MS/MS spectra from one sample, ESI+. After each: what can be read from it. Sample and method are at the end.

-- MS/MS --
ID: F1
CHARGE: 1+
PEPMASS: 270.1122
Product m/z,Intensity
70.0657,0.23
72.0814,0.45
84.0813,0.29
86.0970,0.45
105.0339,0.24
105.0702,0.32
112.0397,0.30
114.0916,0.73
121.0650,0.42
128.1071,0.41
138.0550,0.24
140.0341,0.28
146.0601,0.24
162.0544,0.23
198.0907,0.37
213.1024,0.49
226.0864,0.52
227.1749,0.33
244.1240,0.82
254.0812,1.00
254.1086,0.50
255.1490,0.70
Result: Best ion formula, uncertain: C16H16NO3+. Estimated probability 0.60. Observed at 488 s.

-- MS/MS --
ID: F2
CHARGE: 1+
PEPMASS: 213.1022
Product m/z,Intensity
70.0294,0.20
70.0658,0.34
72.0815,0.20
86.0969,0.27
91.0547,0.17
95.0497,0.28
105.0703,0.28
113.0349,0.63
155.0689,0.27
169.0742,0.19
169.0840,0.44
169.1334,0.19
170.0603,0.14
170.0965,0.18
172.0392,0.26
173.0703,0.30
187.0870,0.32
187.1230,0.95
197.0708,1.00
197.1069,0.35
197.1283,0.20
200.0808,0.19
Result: Precursor loses HNCO to 170.0965. Main product ions: 197.0708 C12H9N2O+, 187.0870 C11H11N2O+, 70.0658 C4H8N+. Likely formula C13H12N2O ([M+H]+, ion C13H13N2O+). Observed at 489 s.

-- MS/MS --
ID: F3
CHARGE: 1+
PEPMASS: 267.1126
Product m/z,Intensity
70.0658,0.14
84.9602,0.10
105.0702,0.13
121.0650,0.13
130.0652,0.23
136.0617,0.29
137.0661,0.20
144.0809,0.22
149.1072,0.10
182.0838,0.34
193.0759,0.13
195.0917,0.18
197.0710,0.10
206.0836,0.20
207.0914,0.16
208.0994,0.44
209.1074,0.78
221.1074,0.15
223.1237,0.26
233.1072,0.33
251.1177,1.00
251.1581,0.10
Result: Probably not a sample metabolite as such: calcium adduct ion, CaC10H19N4O2+. Estimated probability 0.51. Observed at 494 s.

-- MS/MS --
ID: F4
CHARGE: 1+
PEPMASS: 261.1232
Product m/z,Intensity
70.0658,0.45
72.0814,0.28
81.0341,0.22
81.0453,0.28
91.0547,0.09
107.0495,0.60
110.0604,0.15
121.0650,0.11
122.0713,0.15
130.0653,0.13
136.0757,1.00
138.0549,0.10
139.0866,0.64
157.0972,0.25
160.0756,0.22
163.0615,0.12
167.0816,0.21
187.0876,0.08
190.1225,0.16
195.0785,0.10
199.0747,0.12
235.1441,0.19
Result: Peaks explained: 139.0866 C7H11N2O+, 136.0757 C8H10NO+. Likely cyclo(tyrosyl-prolyl), O=C1NC(Cc2ccc(O)cc2)C(=O)N2CCCC12 or a close isomer (C14H16N2O3, [M+H]+). Likely class: Carboxylic acids and derivatives. Estimated probability 0.77. Observed at 497 s.
Possible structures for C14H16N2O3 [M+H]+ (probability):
- cyclo(tyrosyl-prolyl), O=C1NC(Cc2ccc(O)cc2)C(=O)N2CCCC12, p=77%
- O=C1NC2CCCN(C2=O)C1Cc1ccc(O)cc1, p=4%
- 2-amino-N-(furan-2-ylmethyl)-3-(4-hydroxyphenyl)propanamide, NC(Cc1ccc(O)cc1)C(=O)NCc1ccco1, p=3%
- something else, p=16%

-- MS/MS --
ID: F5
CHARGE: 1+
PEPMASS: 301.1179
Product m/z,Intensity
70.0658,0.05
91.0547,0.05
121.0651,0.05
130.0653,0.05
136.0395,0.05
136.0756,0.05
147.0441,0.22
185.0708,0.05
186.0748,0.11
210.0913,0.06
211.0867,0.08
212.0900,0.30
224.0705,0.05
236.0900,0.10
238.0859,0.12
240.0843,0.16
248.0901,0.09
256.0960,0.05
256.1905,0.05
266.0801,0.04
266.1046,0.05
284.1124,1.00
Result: Ion formula C16H17N2O4+; adduct and structure open. This scan alone may not settle the call. Some main peaks are unassigned, so the spectrum may be mixed. Observed at 498 s.

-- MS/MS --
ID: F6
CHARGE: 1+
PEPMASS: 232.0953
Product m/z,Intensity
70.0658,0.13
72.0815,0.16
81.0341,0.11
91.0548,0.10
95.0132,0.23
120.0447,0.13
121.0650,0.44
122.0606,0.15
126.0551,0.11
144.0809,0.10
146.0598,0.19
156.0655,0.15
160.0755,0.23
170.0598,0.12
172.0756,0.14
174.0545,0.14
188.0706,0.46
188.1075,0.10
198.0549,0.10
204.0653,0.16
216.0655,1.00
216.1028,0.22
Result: Precursor loses C2H4 to 204.0653, C2H4O2 to 172.0756. Low-mass fragments fit 160.0755 C10H10NO+, 156.0655 C7H10NO3+, 146.0598 C9H8NO+, 126.0551 C6H8NO2+, 122.0606 C7H8NO+, 121.0650 C8H9O+, 95.0132 C5H3O2+, 81.0341 C5H5O+. No confident formula. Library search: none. Observed at 506 s.

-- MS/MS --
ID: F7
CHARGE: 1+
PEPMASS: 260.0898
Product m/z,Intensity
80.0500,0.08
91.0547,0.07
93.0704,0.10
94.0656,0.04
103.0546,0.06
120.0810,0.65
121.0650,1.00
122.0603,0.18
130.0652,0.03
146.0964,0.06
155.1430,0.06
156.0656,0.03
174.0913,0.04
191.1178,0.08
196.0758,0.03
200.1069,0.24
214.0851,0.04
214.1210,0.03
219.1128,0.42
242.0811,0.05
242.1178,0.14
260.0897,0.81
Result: Best ion formula, uncertain: C12H15NNaO4+. This ion alone may not settle the call. Estimated probability 0.86. Observed at 506 s.

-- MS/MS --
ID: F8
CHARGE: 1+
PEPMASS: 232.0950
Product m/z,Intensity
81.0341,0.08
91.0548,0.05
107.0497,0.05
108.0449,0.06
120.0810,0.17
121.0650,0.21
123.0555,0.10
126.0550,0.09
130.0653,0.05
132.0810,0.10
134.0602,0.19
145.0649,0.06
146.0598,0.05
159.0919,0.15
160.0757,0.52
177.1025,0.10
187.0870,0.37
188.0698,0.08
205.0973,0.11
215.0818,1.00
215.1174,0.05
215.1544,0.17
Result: Best ion formula, uncertain: C11H15NNaO3+. This ion alone may not settle the call. Some main peaks are unassigned, so the spectrum may be mixed. Observed at 507 s.

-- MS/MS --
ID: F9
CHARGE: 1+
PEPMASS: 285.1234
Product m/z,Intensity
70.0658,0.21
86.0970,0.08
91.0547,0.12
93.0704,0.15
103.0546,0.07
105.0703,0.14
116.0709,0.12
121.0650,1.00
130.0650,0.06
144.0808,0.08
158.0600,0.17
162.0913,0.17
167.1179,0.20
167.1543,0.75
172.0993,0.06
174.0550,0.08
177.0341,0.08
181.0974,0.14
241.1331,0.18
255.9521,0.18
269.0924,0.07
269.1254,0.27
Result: Precursor loses CO2 to 241.1331. Best ion formula, uncertain: C16H17N2O3+. Estimated probability 0.52. Observed at 516 s.

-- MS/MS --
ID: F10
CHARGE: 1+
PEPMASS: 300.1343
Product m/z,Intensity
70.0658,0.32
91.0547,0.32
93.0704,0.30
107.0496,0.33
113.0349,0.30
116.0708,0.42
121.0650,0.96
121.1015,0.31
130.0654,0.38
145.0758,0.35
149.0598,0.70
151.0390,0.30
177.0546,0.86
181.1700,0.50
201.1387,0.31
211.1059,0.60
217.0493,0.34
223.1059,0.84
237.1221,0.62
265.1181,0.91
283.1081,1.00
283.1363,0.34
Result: Precursor loses NH3 to 283.1081. Assigned ions: 283.1081 C16H15N2O3+, 177.0546 C10H9O3+, 149.0598 C9H9O2+, 121.0650 C8H9O+. Best ion formula, uncertain: C16H18N3O3+. Estimated probability 0.61. Observed at 530 s.

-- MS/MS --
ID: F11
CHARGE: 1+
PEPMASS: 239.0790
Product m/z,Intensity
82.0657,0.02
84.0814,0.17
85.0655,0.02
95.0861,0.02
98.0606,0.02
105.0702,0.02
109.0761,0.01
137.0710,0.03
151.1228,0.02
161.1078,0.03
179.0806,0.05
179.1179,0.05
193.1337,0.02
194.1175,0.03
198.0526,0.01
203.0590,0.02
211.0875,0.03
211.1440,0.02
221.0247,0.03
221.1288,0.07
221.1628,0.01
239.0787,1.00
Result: Ion formula C12H12N2NaO2+; adduct and structure open. This ion alone may not settle the call. Observed at 535 s.

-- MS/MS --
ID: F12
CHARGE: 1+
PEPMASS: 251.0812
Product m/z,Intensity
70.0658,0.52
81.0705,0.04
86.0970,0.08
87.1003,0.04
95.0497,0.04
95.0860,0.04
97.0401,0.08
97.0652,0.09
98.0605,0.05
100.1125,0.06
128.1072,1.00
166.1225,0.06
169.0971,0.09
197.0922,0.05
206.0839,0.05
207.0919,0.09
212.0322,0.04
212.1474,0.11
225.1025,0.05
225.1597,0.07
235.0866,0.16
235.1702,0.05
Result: Low-mass fragments fit 169.0971 C8H13N2O2+, 128.1072 C7H14NO+, 100.1125 C6H14N+, 97.0652 C6H9O+, 97.0401 C4H5N2O+, 86.0970 C5H12N+. No confident formula. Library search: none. Observed at 537 s.

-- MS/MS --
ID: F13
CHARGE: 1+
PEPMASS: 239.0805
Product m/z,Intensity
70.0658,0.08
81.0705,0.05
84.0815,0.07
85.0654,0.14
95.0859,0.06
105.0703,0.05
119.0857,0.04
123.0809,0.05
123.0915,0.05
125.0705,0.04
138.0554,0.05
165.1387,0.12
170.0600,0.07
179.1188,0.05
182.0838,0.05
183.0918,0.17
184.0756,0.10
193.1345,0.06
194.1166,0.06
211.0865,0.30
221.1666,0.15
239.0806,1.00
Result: Precursor loses CO to 211.0865. Low-mass fragments fit 138.0554 C7H8NO2+, 123.0809 C8H11O+, 119.0857 C9H11+, 105.0703 C8H9+, 85.0654 C5H9O+, 84.0815 C5H10N+, 81.0705 C6H9+. No confident formula. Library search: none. Observed at 540 s.

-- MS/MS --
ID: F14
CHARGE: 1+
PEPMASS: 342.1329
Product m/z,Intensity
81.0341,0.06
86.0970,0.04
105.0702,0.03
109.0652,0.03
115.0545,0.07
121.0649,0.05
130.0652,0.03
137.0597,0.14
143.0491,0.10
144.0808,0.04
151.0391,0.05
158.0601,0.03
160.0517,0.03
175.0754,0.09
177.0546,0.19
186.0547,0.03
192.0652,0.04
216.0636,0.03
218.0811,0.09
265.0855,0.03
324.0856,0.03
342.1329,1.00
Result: Probably not a sample metabolite as such: calcium adduct ion, CaC13H24N3O5+. Estimated probability 0.63. Observed at 542 s.

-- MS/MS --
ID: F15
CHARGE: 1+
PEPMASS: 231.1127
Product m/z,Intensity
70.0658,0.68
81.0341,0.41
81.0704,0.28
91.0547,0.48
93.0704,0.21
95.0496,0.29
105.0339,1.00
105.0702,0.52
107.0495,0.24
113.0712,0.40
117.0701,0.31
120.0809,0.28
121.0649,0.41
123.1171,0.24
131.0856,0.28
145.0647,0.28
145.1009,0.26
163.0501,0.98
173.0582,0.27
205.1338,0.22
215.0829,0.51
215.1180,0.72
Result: Precursor loses C5H8 to 163.0501. Fragment formulas: 163.0501 C8H7N2O2+, 105.0702 C8H9+, 105.0339 C7H5O+, 70.0658 C4H8N+. Best ion formula, uncertain: C13H15N2O2+. Estimated probability 0.59. Observed at 545 s.

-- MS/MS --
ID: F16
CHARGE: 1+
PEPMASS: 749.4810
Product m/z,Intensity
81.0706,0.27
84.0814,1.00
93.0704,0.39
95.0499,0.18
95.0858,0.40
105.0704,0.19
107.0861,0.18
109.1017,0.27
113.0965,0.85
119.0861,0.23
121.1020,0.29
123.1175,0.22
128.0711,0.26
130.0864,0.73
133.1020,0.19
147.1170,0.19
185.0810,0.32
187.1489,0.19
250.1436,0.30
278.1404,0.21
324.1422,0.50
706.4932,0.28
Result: Low-mass fragments fit 130.0864 C6H12NO2+, 128.0711 C6H10NO2+, 119.0861 C9H11+, 113.0965 C7H13O+, 109.1017 C8H13+, 95.0858 C7H11+, 93.0704 C7H9+, 84.0814 C5H10N+. No confident formula. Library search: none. Observed at 548 s.

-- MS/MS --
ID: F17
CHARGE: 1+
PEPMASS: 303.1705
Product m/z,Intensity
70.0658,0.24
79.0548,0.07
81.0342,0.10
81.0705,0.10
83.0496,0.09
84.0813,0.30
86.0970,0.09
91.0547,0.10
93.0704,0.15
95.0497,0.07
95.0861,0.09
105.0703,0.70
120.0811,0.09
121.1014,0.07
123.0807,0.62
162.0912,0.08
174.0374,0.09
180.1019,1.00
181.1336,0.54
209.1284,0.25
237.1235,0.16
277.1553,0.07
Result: Likely formula C17H22N2O3 ([M+H]+, ion C17H23N2O3+). This scan alone may not settle the call. Estimated probability 0.89. Observed at 554 s.

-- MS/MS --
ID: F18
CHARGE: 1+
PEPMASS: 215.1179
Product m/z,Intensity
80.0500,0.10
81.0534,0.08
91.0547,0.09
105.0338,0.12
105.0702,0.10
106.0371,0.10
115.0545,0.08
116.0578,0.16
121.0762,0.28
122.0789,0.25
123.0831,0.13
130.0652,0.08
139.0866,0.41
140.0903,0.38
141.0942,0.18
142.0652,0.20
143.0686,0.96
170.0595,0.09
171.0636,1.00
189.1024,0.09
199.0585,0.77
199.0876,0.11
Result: Ion formula C13H15N2O+; adduct and structure open. This scan alone may not settle the call. Some main peaks are unassigned, so the spectrum may be mixed. Observed at 560 s.

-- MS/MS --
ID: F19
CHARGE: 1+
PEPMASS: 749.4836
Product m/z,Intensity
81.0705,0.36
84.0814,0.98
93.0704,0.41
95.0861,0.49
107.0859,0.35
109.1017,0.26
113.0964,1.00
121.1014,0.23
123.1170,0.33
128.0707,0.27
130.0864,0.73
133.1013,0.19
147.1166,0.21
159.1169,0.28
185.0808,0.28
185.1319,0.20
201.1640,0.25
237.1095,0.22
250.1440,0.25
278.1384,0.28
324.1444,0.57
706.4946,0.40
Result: Low-mass fragments fit 130.0864 C6H12NO2+, 123.1170 C9H15+, 113.0964 C7H13O+, 107.0859 C8H11+, 95.0861 C7H11+, 93.0704 C7H9+, 84.0814 C5H10N+, 81.0705 C6H9+. No confident formula. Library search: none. Observed at 563 s.

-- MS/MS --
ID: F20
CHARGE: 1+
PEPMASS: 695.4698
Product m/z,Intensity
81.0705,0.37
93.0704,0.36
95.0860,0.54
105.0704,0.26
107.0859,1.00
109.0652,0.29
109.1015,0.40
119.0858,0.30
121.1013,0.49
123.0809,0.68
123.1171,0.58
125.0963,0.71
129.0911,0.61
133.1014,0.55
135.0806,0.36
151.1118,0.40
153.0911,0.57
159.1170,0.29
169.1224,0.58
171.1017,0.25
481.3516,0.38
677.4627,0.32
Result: Low-mass fragments fit 169.1224 C10H17O2+, 133.1014 C10H13+, 129.0911 C7H13O2+, 125.0963 C8H13O+, 123.1171 C9H15+, 123.0809 C8H11O+, 107.0859 C8H11+, 95.0860 C7H11+. No confident formula. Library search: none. Observed at 564 s.

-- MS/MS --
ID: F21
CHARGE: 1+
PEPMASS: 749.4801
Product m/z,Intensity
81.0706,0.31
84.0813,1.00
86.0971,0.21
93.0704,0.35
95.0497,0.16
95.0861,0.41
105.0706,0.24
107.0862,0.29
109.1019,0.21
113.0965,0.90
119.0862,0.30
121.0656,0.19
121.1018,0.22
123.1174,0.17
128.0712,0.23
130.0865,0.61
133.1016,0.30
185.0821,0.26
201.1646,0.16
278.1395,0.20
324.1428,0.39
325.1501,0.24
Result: Low-mass fragments fit 133.1016 C10H13+, 130.0865 C6H12NO2+, 119.0862 C9H11+, 113.0965 C7H13O+, 107.0862 C8H11+, 95.0861 C7H11+, 93.0704 C7H9+, 84.0813 C5H10N+. Formula candidates: C37H69N2O13+ (score 0.13, explains 87%). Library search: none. Observed at 566 s.

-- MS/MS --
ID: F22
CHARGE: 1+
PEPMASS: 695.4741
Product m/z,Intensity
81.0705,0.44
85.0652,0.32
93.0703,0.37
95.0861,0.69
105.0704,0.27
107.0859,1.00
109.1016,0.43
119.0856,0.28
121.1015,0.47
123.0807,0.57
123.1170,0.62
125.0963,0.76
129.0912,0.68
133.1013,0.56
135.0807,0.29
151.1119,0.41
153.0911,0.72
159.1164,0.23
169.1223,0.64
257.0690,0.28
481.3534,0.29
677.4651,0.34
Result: Precursor loses H2O to 677.4651. Best ion formula, uncertain: C39H67O10+. Estimated probability 0.79. Observed at 567 s.
Possible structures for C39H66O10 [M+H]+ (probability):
- CC1CC(C)C(O)(CO)OC1C1CC(C)C(C2(C)CCC(C3(C)CC(C)C4(OC(CC5CCC(C)C(C(C)C(=O)O)O5)CCC4C)O3)O2)O1, p=6%
- COC1CC(CC2CCC(C)C(C(C)C(=O)O)O2)OC2(OC(C)(C3CCC(C)(C4OC(C5OC(O)C(C)CC5C)CC4C)O3)CC2C)C1C, p=5%
- CC(=CC(C)C(=O)O)CCC(O)CC1CC(O)C(C)C2(O1)OC(C)(C1CCC(C)(C3OC(C4OC(CO)C(C)CC4C)CC3C)O1)CC2C, p=4%
- something else, p=85%

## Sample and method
MS platform: Q Exactive
Medium: YMS
Extract: methanol
Run type: medium control
Title: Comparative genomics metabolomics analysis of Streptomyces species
